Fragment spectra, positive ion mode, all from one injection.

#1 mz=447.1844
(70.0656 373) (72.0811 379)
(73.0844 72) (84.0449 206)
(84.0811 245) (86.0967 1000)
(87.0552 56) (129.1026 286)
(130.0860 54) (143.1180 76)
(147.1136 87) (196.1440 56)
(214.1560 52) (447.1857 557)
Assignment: Ion C19H28N4NaO7+, likely [M+Na]+ of C19H28N4O7; structure open. Class: Polypeptides. This ion alone may not settle the call. RT = 0.8 min.
Fragment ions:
70.0656 = C4H8N+
72.0811 = C4H10N+
84.0449 = C4H6NO+
84.0811 = C5H10N+
86.0967 = C5H12N+
87.0552 = C3H7N2O+
129.1026 = C6H13N2O+
130.0860 = C6H12NO2+
143.1180 = C7H15N2O+
147.1136 = C6H15N2O2+
447.1857 = C19H28N4NaO7+ (precursor)

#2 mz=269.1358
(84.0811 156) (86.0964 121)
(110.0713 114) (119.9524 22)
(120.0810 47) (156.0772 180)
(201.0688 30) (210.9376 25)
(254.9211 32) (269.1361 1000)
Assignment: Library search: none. Candidate ion formulas, none certain: C10H17N6O3+, score 0.36. By mass alone: 156.0772 C6H10N3O2+, 120.0810 C8H10N+, 110.0713 C5H8N3+, 86.0964 C5H12N+, 84.0811 C5H10N+. Often a marker: 120.0810 (phenylalanine immonium), 110.0713 (histidine immonium), 86.0964 (leucine or isoleucine immonium); isomers are possible. RT = 1.6 min

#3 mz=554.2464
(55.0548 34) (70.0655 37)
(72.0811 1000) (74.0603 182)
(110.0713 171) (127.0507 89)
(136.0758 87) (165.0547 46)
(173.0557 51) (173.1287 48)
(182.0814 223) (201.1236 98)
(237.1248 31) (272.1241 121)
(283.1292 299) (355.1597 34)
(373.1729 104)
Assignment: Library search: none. Formula: undetermined. By mass alone: 173.0557 C6H9N2O4+, 136.0758 C8H10NO+, 127.0507 C5H7N2O2+, 110.0713 C5H8N3+, 74.0603 C3H8NO+, 72.0811 C4H10N+. Often a marker: 110.0713 (histidine immonium); isomers are possible. RT = 1.8 min

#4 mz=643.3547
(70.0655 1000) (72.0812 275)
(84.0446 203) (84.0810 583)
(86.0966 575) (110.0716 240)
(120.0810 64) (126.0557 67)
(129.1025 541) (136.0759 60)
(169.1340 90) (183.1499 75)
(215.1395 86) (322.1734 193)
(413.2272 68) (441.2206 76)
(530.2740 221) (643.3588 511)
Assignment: Ion C29H48N8NaO7+, likely [M+Na]+ of C29H48N8O7; structure open. This ion alone may not settle the call. RT = 2.6 min.
Fragment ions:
70.0655 = C4H8N+
72.0812 = C4H10N+
84.0446 = C4H6NO+
84.0810 = C5H10N+
86.0966 = C5H12N+
110.0716 = C5H8N3+
120.0810 = C8H10N+
126.0557 = C6H8NO2+
129.1025 = C6H13N2O+
136.0759 = C8H10NO+
169.1340 = C9H17N2O+
183.1499 = C10H19N2O+
215.1395 = C10H19N2O3+
643.3588 = C29H48N8NaO7+ (precursor)

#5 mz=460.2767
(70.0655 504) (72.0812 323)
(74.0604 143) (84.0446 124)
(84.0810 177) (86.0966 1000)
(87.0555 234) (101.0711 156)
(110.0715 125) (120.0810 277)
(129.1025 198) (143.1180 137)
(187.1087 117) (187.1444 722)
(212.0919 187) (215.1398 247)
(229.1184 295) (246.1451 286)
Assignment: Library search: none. Candidate ion formulas, none certain: C20H38N5O7+, score 0.25. By mass alone: 143.1180 C7H15N2O+, 129.1025 C6H13N2O+, 120.0810 C8H10N+, 110.0715 C5H8N3+, 101.0711 C4H9N2O+, 87.0555 C3H7N2O+, 86.0966 C5H12N+, 84.0810 C5H10N+, 84.0446 C4H6NO+, 74.0604 C3H8NO+, 72.0812 C4H10N+, 70.0655 C4H8N+. Often a marker: 120.0810 (phenylalanine immonium), 86.0966 (leucine or isoleucine immonium), 84.0810 (lysine or pipecolate immonium); isomers are possible. RT = 2.8 min

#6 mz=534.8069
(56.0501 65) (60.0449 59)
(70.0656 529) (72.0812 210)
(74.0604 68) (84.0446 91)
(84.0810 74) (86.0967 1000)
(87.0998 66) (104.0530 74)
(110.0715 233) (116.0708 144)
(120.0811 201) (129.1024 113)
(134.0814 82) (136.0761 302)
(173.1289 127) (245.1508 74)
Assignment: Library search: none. Formula: undetermined. By mass alone: 173.1289 C8H17N2O2+, 136.0761 C8H10NO+, 134.0814 C5H12NO3+, 129.1024 C6H13N2O+, 120.0811 C8H10N+, 116.0708 C5H10NO2+, 110.0715 C5H8N3+, 86.0967 C5H12N+, 84.0810 C5H10N+, 84.0446 C4H6NO+, 74.0604 C3H8NO+, 72.0812 C4H10N+, 70.0656 C4H8N+, 60.0449 C2H6NO+, 56.0501 C3H6N+. Often a marker: 136.0761 (tyrosine immonium), 120.0811 (phenylalanine immonium), 110.0715 (histidine immonium); isomers are possible. RT = 3.1 min

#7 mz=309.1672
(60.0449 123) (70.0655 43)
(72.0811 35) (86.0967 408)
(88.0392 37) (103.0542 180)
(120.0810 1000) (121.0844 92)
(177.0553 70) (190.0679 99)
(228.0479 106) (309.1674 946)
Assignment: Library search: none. Formula: undetermined. By mass alone: 120.0810 C8H10N+, 103.0542 C8H7+, 86.0967 C5H12N+, 60.0449 C2H6NO+. Often a marker: 120.0810 (phenylalanine immonium), 86.0967 (leucine or isoleucine immonium); isomers are possible. RT = 3.1 min

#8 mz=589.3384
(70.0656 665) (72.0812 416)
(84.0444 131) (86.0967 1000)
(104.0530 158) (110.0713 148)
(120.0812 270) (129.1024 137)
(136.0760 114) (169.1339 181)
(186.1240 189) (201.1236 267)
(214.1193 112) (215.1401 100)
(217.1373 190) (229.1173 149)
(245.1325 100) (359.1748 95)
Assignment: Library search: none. Formula: undetermined. By mass alone: 169.1339 C9H17N2O+, 136.0760 C8H10NO+, 129.1024 C6H13N2O+, 120.0812 C8H10N+, 110.0713 C5H8N3+, 86.0967 C5H12N+, 84.0444 C4H6NO+, 72.0812 C4H10N+, 70.0656 C4H8N+. Often a marker: 120.0812 (phenylalanine immonium), 86.0967 (leucine or isoleucine immonium), 70.0656 (proline immonium); isomers are possible. RT = 3.1 min

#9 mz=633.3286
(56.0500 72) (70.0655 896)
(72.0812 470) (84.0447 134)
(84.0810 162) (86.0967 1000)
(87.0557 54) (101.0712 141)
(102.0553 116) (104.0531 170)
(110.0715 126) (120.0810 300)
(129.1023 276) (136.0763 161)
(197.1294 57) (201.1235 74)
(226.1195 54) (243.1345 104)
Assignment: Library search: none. Formula: undetermined. By mass alone: 136.0763 C8H10NO+, 129.1023 C6H13N2O+, 120.0810 C8H10N+, 110.0715 C5H8N3+, 102.0553 C4H8NO2+, 101.0712 C4H9N2O+, 87.0557 C3H7N2O+, 86.0967 C5H12N+, 84.0810 C5H10N+, 84.0447 C4H6NO+, 72.0812 C4H10N+, 70.0655 C4H8N+, 56.0500 C3H6N+. Often a marker: 136.0763 (tyrosine immonium), 120.0810 (phenylalanine immonium), 86.0967 (leucine or isoleucine immonium); isomers are possible. RT = 3.1 min

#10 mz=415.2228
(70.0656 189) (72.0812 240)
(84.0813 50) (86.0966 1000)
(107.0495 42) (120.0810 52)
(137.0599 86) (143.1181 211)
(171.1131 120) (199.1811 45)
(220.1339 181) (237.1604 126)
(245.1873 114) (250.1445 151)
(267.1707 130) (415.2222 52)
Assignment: Ion C23H31N2O5+, likely [M+H]+ of C23H30N2O5; structure open. RT = 3.3 min.
Structure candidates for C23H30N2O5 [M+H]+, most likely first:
COc1cc(CCC(=O)NCCCCNC(=O)CCc2ccc(O)cc2)ccc1O (in silico), p=0.21
other, p=0.79
Fragment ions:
70.0656 = C4H8N+
72.0812 = C4H10N+
84.0813 = C5H10N+
86.0966 = C5H12N+
107.0495 = C7H7O+
120.0810 = C8H10N+
137.0599 = C8H9O2+
143.1181 = C7H15N2O+
171.1131 = C8H15N2O2+
199.1811 = C11H23N2O+
220.1339 = C13H18NO2+
237.1604 = C13H21N2O2+
245.1873 = C12H25N2O3+
250.1445 = C14H20NO3+
267.1707 = C14H23N2O3+
415.2222 = C23H31N2O5+ (precursor)

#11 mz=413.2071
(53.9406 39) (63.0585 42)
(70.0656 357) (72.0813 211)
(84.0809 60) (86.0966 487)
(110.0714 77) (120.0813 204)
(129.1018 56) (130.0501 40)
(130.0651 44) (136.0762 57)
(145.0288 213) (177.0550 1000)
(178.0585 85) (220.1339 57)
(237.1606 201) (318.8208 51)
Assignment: Ion C23H29N2O5+, likely [M+H]+ of C23H28N2O5; structure open. RT = 3.5 min.
Structure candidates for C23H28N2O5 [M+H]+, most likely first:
COc1cc(C=CC(=O)NCCCCNC(=O)CCc2ccc(O)cc2)ccc1O (in silico), p=0.16
COc1cc(C=CC(=O)N(CCCCN)C(=O)CCc2ccc(O)cc2)ccc1O (in silico), p=0.04
other, p=0.80
Fragment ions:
70.0656 = C4H8N+
72.0813 = C4H10N+
84.0809 = C5H10N+
86.0966 = C5H12N+
120.0813 = C8H10N+
129.1018 = C6H13N2O+
130.0501 = C5H8NO3+
130.0651 = C9H8N+
136.0762 = C8H10NO+
145.0288 = C9H5O2+
177.0550 = C10H9O3+
220.1339 = C13H18NO2+
237.1606 = C13H21N2O2+

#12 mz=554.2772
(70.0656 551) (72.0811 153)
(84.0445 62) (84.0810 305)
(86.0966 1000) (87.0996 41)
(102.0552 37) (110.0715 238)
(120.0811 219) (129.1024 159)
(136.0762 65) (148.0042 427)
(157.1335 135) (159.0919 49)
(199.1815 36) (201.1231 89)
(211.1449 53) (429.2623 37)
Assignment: Best ion formula, uncertain: C26H45NNaO8S+. RT = 3.6 min.
Structure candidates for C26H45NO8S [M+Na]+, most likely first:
CC(CCC(=O)NCCS(=O)(=O)O)C1CCC2C3C(O)CC4C(O)C(O)CCC4(C)C3CC(O)C12C, p=0.05
CC(CCC(=O)NCCS(=O)(=O)O)C1CCC2(O)C3C(O)CC4CC(O)CC(O)C4(C)C3CCC12C, p=0.04
CC(CCC(=O)NCCS(=O)(=O)O)C1CCC2C3C(O)C(O)C4CC(O)CCC4(C)C3CC(O)C12C (in silico), p=0.03
other, p=0.88
Fragment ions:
70.0656 = C4H8N+
72.0811 = C4H10N+
84.0445 = C4H6NO+
84.0810 = C5H10N+
86.0966 = C5H12N+
120.0811 = C8H10N+
136.0762 = C8H10NO+
148.0042 = C2H7NNaO3S+

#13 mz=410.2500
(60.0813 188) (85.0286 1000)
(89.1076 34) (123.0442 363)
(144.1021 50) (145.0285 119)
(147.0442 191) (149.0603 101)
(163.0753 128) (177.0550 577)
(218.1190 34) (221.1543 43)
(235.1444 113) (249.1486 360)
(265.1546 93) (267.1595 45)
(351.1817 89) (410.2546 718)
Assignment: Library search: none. Formula: undetermined. By mass alone: 123.0442 C7H7O2+, 85.0286 C4H5O2+, 60.0813 C3H10N+. Often a marker: 85.0286 (the acylcarnitine marker); isomers are possible. RT = 3.8 min

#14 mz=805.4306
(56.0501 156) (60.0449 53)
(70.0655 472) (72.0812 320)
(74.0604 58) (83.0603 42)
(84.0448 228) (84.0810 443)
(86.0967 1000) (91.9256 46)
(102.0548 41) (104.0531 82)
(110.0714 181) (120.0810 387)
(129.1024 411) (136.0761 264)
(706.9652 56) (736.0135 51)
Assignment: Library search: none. Formula: undetermined. By mass alone: 136.0761 C8H10NO+, 129.1024 C6H13N2O+, 120.0810 C8H10N+, 110.0714 C5H8N3+, 86.0967 C5H12N+, 84.0810 C5H10N+, 84.0448 C4H6NO+, 74.0604 C3H8NO+, 72.0812 C4H10N+, 70.0655 C4H8N+, 60.0449 C2H6NO+, 56.0501 C3H6N+. Often a marker: 136.0761 (tyrosine immonium), 120.0810 (phenylalanine immonium), 110.0714 (histidine immonium); isomers are possible. RT = 4.1 min

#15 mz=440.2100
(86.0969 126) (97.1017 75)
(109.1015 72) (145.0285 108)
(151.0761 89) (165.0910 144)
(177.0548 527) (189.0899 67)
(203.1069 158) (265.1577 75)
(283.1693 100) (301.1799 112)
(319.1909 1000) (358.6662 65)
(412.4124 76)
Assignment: Best ion formula, uncertain: C22H34NO6S+. RT = 4.1 min.
Fragment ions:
86.0969 = C5H12N+
97.1017 = C7H13+
109.1015 = C8H13+
145.0285 = C9H5O2+
151.0761 = C9H11O2+
165.0910 = C10H13O2+
177.0548 = C10H9O3+
203.1069 = C13H15O2+
283.1693 = C19H23O2+
301.1799 = C19H25O3+
319.1909 = C19H27O4+

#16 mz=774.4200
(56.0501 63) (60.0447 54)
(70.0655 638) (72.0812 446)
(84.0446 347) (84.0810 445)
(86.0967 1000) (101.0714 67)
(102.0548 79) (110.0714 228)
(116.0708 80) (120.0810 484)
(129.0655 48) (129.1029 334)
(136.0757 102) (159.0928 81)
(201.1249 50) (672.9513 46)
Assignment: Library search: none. Formula: undetermined. By mass alone: 136.0757 C8H10NO+, 129.1029 C6H13N2O+, 120.0810 C8H10N+, 116.0708 C5H10NO2+, 110.0714 C5H8N3+, 102.0548 C4H8NO2+, 101.0714 C4H9N2O+, 86.0967 C5H12N+, 84.0810 C5H10N+, 84.0446 C4H6NO+, 72.0812 C4H10N+, 70.0655 C4H8N+, 60.0447 C2H6NO+, 56.0501 C3H6N+. Often a marker: 120.0810 (phenylalanine immonium), 110.0714 (histidine immonium), 86.0967 (leucine or isoleucine immonium); isomers are possible. RT = 4.3 min

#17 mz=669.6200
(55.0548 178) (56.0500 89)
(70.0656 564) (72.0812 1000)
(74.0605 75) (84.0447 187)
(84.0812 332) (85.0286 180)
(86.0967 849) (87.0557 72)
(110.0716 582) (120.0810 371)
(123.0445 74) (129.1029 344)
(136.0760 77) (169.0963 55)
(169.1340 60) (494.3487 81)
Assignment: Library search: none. Formula: undetermined. By mass alone: 169.1340 C9H17N2O+, 136.0760 C8H10NO+, 129.1029 C6H13N2O+, 123.0445 C7H7O2+, 120.0810 C8H10N+, 110.0716 C5H8N3+, 87.0557 C3H7N2O+, 86.0967 C5H12N+, 85.0286 C4H5O2+, 84.0812 C5H10N+, 84.0447 C4H6NO+, 74.0605 C3H8NO+, 72.0812 C4H10N+, 70.0656 C4H8N+, 56.0500 C3H6N+, 55.0548 C4H7+. Often a marker: 120.0810 (phenylalanine immonium), 110.0716 (histidine immonium), 86.0967 (leucine or isoleucine immonium); isomers are possible. RT = 4.7 min

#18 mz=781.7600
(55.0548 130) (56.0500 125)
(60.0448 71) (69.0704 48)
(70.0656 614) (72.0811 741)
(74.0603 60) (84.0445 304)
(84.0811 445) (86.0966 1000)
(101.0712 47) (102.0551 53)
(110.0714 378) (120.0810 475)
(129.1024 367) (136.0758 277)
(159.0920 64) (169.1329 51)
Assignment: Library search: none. Formula: undetermined. By mass alone: 159.0920 C10H11N2+, 136.0758 C8H10NO+, 129.1024 C6H13N2O+, 120.0810 C8H10N+, 110.0714 C5H8N3+, 102.0551 C4H8NO2+, 86.0966 C5H12N+, 84.0811 C5H10N+, 84.0445 C4H6NO+, 74.0603 C3H8NO+, 72.0811 C4H10N+, 70.0656 C4H8N+, 60.0448 C2H6NO+, 56.0500 C3H6N+, 55.0548 C4H7+. Often a marker: 136.0758 (tyrosine immonium), 120.0810 (phenylalanine immonium), 110.0714 (histidine immonium); isomers are possible. RT = 4.9 min

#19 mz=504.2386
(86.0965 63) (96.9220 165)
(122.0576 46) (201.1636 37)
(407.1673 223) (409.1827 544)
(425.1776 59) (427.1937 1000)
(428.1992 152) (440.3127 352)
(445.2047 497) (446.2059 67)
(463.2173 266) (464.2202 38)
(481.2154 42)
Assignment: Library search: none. Candidate ion formulas, none certain: C25H39NNaO6S+, score 0.20. By mass alone: 86.0965 C5H12N+. RT = 4.9 min

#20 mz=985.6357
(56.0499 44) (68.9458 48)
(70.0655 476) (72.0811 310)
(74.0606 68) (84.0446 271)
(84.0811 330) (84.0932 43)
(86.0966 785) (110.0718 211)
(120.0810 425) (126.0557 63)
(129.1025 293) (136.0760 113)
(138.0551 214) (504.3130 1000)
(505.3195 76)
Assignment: Ion C54H94N2NaO8S2+, likely [2M+Na]+ of C27H47NO4S; structure open. This ion alone may not settle the call. RT = 5.1 min.
Fragment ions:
56.0499 = C3H6N+
70.0655 = C4H8N+
72.0811 = C4H10N+
74.0606 = C3H8NO+
84.0446 = C4H6NO+
84.0811 = C5H10N+
86.0966 = C5H12N+
120.0810 = C8H10N+
126.0557 = C6H8NO2+
129.1025 = C6H13N2O+
136.0760 = C8H10NO+
138.0551 = C7H8NO2+

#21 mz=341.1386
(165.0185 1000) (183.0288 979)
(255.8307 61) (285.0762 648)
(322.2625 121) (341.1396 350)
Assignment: Tentatively 8-Prenylnaringenin, CC(C)=CCc1c(O)cc(O)c2c1OC(c1ccc(O)cc1)CC2=O (C20H20O5, [M+H]+). RT = 5.3 min.
Structure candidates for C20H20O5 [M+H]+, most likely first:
8-Prenylnaringenin, CC(C)=CCc1c(O)cc(O)c2c1OC(c1ccc(O)cc1)CC2=O, p=0.50
6-Prenylnaringenin, CC(C)=CCc1c(O)cc2c(c1O)C(=O)CC(c1ccc(O)cc1)O2, p=0.21
other, p=0.29
Fragment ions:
165.0185 = C8H5O4+
183.0288 = C8H7O5+
285.0762 = C16H13O5+ (C4H8 lost)
341.1396 = C20H21O5+ (precursor)

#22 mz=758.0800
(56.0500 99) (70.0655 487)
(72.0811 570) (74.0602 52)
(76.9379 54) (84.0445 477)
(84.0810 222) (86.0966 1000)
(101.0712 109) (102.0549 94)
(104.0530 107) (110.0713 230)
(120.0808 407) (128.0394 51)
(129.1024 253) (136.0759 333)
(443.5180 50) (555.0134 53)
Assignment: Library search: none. Formula: undetermined. By mass alone: 136.0759 C8H10NO+, 129.1024 C6H13N2O+, 120.0808 C8H10N+, 110.0713 C5H8N3+, 102.0549 C4H8NO2+, 101.0712 C4H9N2O+, 86.0966 C5H12N+, 84.0810 C5H10N+, 84.0445 C4H6NO+, 74.0602 C3H8NO+, 72.0811 C4H10N+, 70.0655 C4H8N+, 56.0500 C3H6N+. Often a marker: 136.0759 (tyrosine immonium), 120.0808 (phenylalanine immonium), 110.0713 (histidine immonium); isomers are possible. RT = 5.4 min

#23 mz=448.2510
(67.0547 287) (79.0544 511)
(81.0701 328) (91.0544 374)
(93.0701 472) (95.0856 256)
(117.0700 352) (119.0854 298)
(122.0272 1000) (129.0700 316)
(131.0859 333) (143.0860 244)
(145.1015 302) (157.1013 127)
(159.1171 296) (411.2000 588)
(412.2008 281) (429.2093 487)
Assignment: Best ion formula, uncertain: C25H38NO4S+. RT = 5.6 min.
Fragment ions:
67.0547 = C5H7+
79.0544 = C6H7+
81.0701 = C6H9+
91.0544 = C7H7+
93.0701 = C7H9+
95.0856 = C7H11+
117.0700 = C9H9+
119.0854 = C9H11+
122.0272 = C3H8NO2S+
129.0700 = C10H9+
131.0859 = C10H11+
143.0860 = C11H11+
145.1015 = C11H13+
157.1013 = C12H13+
159.1171 = C12H15+

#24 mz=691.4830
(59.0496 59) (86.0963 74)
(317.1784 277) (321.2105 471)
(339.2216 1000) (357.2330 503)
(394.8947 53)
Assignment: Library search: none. Formula: undetermined. By mass alone: 86.0963 C5H12N+, 59.0496 C3H7O+. RT = 7.0 min

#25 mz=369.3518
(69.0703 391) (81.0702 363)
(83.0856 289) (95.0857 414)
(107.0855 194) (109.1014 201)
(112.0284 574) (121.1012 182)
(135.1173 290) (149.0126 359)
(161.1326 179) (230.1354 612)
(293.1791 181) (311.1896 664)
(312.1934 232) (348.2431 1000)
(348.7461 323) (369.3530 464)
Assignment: Best ion formula, uncertain: C27H45+. Some main peaks are unassigned, so the spectrum may be mixed. RT = 7.2 min

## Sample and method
Organism: Mus musculus
Mass spectrometer: Q Exactive
Sample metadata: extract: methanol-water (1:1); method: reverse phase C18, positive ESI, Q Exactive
Data set: ABX 3D Mouse Plates 1-16
